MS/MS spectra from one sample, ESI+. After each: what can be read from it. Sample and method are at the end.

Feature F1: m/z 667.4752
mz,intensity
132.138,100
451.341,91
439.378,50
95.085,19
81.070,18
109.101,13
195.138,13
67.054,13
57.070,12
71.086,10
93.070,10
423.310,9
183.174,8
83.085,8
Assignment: Fragments with one fitting formula: 132.138 C7H18NO+, 109.101 C8H13+, 95.085 C7H11+, 93.070 C7H9+, 83.085 C6H11+, 81.070 C6H9+, 71.086 C5H11+, 67.054 C5H7+, 57.070 C4H9+. Formula: undetermined. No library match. Energy setting: 27.5.

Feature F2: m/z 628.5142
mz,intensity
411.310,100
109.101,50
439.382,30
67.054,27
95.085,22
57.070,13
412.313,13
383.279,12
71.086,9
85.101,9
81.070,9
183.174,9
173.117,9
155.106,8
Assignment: Ion formula probably C36H70NO7+. Energy setting: 27.5.
Peak assignments: 411.310 C24H43O5+; 383.279 C22H39O5+; 183.174 C12H23O+; 173.117 C9H17O3+; 155.106 C9H15O2+; 109.101 C8H13+; 95.085 C7H11+; 85.101 C6H13+; 81.070 C6H9+; 71.086 C5H11+; 67.054 C5H7+; 57.070 C4H9+

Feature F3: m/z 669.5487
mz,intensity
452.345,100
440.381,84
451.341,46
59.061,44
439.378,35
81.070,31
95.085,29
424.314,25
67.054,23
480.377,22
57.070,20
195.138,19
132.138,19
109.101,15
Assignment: Fragments with one fitting formula: 132.138 C7H18NO+, 109.101 C8H13+, 95.085 C7H11+, 81.070 C6H9+, 67.054 C5H7+, 59.061 C2H7N2+, 57.070 C4H9+. Formula: undetermined. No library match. Energy setting: 27.5.
